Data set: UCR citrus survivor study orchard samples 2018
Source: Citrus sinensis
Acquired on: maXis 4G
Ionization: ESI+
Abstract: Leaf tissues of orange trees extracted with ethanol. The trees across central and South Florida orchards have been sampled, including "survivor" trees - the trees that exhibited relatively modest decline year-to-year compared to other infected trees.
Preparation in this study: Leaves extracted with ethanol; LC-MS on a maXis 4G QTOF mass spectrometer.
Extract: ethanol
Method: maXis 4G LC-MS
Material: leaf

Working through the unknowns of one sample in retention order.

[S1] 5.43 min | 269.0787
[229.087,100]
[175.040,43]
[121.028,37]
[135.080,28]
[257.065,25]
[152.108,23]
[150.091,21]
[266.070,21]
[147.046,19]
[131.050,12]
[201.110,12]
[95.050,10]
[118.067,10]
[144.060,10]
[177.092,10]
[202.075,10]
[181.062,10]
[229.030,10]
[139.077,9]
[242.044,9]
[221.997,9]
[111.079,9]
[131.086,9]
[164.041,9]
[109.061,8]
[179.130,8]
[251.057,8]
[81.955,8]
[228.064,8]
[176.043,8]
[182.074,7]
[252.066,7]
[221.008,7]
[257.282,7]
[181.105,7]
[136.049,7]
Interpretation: Ion formula probably C14H14NaO4+.

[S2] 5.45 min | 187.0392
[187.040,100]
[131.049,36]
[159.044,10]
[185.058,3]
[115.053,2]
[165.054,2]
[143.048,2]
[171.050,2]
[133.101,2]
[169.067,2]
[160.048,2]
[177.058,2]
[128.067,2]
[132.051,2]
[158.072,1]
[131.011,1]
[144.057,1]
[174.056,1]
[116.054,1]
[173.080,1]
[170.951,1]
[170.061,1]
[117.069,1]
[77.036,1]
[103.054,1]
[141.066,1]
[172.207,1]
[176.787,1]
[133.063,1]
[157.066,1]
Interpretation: Tentatively angelicin, O=c1ccc2ccc3occc3c2o1 or a related isomer (C11H6O3, [M+H]+). A better scan would help confirm this.
Assigned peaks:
187.040 = C11H7O3+ (precursor)
159.044 = C10H7O2+ (loss of CO)
143.048 = C10H7O+ (loss of CO2)
131.049 = C9H7O+ (loss of C2O2)
115.053 = C9H7+ (loss of C2O3)
Possible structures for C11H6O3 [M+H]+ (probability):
O=c1cc2ccoc3ccoc(c1)c23: 0.04
angelicin, O=c1ccc2ccc3occc3c2o1: 0.04
furo[2,3-g]chromen-6-one, O=c1ccc2cc3occc3cc2o1: 0.03
Psoralen, O=c1ccc2cc3ccoc3cc2o1: 0.03
Bakuchicin, O=c1ccc2c(ccc3ccoc32)o1: 0.03
other: 0.83

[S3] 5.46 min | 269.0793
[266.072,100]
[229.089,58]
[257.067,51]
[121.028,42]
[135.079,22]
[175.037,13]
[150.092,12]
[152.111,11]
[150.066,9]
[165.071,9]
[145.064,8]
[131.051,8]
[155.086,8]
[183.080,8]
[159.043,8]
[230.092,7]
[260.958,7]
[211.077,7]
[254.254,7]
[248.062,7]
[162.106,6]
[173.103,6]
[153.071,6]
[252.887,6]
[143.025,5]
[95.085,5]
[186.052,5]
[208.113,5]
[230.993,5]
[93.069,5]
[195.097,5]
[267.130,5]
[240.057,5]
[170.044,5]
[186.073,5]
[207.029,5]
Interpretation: Ion formula probably C14H14NaO4+. A better scan would help confirm this. Some main peaks are unassigned, so the spectrum may be mixed.

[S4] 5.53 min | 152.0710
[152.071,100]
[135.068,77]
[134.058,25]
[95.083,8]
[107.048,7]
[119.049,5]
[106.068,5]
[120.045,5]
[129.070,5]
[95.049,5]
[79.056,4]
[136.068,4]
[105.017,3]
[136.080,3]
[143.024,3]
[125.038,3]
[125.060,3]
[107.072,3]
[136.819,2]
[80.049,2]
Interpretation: Likely formula C8H9NO2 ([M+H]+, ion C8H10NO2+). A better scan would help confirm this.
Assigned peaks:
152.071 = C8H10NO2+ (precursor)
135.068 = C8H9NO+•
120.045 = C7H6NO+ (loss of CH4O)
95.049 = C6H7O+ (loss of C2H3NO)
Possible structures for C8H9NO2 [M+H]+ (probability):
(NE)-N-[(4-methoxyphenyl)methylidene]hydroxylamine, COc1ccc(C=NO)cc1: 0.27
CCC1=CC(=NO)C=CC1=O: 0.08
CC1=CC(=NO)C(C)=CC1=O: 0.05
other: 0.60

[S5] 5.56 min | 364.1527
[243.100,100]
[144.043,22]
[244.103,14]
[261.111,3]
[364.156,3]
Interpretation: Ion formula probably C20H23NNaO4+.
Assigned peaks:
243.100 = C13H16NaO3+
144.043 = C7H7NNaO+

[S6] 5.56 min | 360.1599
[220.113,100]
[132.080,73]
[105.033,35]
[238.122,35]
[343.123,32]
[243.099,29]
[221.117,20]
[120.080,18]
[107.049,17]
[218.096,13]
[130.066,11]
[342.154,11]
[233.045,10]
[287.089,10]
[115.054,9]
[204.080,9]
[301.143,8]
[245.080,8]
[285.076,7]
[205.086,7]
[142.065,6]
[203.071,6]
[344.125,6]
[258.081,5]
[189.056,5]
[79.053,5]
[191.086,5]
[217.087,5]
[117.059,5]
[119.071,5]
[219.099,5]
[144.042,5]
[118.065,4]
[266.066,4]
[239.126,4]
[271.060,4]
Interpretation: Likely formula C23H21NO3 ([M+H]+, ion C23H22NO3+).

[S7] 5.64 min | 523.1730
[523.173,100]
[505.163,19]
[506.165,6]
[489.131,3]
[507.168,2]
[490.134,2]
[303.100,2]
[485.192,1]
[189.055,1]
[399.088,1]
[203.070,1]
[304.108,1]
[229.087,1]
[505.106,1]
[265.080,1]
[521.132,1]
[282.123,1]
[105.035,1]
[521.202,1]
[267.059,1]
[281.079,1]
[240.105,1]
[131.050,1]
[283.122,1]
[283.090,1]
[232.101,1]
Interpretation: Likely formula C30H28O7 ([M+Na]+, ion C30H28NaO7+).
Assigned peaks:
523.173 = C30H28NaO7+ (precursor)
505.163 = C30H26NaO6+ (loss of H2O)
203.070 = C12H11O3+
189.055 = C11H9O3+

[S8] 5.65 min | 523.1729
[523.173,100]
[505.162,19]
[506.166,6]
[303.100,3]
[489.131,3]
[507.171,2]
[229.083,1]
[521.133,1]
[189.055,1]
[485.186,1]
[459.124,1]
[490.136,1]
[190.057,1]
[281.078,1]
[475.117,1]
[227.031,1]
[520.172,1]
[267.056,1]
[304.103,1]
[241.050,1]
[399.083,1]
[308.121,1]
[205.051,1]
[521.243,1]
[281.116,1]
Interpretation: Likely formula C30H28O7 ([M+Na]+, ion C30H28NaO7+).
Assigned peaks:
523.173 = C30H28NaO7+ (precursor)
505.162 = C30H26NaO6+ (loss of H2O)
303.100 = C18H16NaO3+
281.078 = C15H14NaO4+
229.083 = C12H14NaO3+
189.055 = C11H9O3+

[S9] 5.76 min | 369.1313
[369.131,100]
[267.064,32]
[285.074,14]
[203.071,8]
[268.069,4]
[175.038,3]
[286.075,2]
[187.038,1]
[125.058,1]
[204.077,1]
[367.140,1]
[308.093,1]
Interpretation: Tentatively CC(C)CC(=O)OC1c2c(ccc3ccc(=O)oc23)OC(C)(C)C1O or a related isomer (C19H22O6, [M+Na]+). Likely class: Coumarins and derivatives.
Assigned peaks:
369.131 = C19H22NaO6+ (precursor)
285.074 = C14H14NaO5+ (loss of C5H8O)
175.038 = C10H7O3+
Possible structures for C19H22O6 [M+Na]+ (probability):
CCC(C)C(=O)OC1c2c(ccc3ccc(=O)oc23)OC(C)(C)C1O: 0.08
CC(C)CC(=O)OC1c2c(ccc3ccc(=O)oc23)OC(C)(C)C1O: 0.04
CCC(C)C(=O)OC1C(O)c2c(ccc3ccc(=O)oc23)OC1(C)C: 0.04
other: 0.84

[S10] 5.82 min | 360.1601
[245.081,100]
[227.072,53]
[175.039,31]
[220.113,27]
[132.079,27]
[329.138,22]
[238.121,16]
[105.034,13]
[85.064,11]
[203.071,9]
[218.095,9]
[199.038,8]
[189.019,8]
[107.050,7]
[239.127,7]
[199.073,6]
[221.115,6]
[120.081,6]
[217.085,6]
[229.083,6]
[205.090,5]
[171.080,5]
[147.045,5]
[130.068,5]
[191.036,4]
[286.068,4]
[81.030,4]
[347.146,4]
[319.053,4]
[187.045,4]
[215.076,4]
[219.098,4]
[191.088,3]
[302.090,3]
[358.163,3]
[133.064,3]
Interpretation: Ion formula C23H22NO3+; adduct and structure open. A better scan would help confirm this.

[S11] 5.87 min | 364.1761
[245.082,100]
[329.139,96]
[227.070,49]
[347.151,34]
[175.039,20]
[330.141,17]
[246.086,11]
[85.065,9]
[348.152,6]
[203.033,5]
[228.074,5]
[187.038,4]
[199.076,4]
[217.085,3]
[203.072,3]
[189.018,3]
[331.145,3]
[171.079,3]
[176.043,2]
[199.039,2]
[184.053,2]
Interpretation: Tentatively CC(C)CC(=O)OC1C(O)c2c(ccc3ccc(=O)oc23)OC1(C)C or a related isomer (C19H22O6, [M+NH4]+).
Assigned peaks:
329.139 = C19H21O5+ (loss of H2O + NH3)
245.082 = C14H13O4+
203.033 = C11H7O4+
175.039 = C10H7O3+
85.065 = C5H9O+
Possible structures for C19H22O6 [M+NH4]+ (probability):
CC(C)CC(=O)OC1C(O)c2c(ccc3ccc(=O)oc23)OC1(C)C: 0.34
CC(C)CC(=O)OC1c2c(ccc3ccc(=O)oc23)OC(C)(C)C1O: 0.08
CCC(C)C(=O)OC1C(O)c2c(ccc3ccc(=O)oc23)OC1(C)C: 0.06
CCC(C)C(=O)OC1c2c(ccc3ccc(=O)oc23)OC(C)(C)C1O: 0.03
other: 0.49

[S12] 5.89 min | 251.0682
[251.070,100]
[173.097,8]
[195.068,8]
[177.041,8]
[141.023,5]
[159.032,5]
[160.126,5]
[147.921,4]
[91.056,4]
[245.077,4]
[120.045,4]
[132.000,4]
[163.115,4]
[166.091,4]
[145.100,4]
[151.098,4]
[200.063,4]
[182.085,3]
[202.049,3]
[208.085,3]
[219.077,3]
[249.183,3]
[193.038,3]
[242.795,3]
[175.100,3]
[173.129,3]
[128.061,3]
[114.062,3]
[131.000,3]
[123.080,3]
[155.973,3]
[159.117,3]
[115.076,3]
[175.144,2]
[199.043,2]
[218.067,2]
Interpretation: Small ions: 115.076 C6H11O2+.

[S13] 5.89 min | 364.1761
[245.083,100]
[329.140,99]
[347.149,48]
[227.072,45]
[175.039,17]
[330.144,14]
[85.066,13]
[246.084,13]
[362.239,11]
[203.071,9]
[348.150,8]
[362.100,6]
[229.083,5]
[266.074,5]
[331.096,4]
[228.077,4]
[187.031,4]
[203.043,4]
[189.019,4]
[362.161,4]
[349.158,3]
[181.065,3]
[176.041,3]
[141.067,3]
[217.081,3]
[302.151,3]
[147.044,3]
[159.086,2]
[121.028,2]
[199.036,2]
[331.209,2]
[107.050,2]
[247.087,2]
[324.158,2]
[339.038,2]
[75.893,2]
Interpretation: Ion formula C19H26NO6+; adduct and structure open. Another ion of the same compound would help confirm this.

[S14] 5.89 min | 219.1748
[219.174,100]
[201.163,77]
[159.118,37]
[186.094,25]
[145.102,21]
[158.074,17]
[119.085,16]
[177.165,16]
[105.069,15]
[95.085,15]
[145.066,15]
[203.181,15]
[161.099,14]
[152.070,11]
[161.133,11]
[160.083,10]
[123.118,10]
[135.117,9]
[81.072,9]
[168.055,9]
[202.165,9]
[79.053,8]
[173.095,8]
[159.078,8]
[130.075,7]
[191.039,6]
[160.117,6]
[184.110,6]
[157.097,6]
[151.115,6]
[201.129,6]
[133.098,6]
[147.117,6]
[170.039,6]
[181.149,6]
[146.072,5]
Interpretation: Ion formula C15H23O+; adduct and structure open.

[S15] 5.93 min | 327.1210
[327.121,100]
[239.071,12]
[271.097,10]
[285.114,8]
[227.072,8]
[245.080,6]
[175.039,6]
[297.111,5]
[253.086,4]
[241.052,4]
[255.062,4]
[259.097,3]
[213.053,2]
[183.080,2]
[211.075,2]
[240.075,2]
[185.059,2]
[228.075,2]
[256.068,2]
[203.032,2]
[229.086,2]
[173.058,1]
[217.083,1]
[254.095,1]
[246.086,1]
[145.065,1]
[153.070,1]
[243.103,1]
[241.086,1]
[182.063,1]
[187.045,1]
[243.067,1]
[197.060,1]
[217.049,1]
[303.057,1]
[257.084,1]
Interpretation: Reads as metal adduct ion.

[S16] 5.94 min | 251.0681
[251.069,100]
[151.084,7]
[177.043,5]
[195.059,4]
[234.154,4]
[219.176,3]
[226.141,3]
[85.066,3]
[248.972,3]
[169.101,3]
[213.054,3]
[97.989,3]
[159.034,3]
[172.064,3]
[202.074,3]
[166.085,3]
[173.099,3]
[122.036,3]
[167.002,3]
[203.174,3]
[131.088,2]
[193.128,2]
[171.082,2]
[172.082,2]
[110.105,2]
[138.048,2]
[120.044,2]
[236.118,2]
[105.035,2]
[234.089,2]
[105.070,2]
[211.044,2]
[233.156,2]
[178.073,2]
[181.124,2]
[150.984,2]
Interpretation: Ion formula probably C14H12NaO3+. May be an in-source fragment.
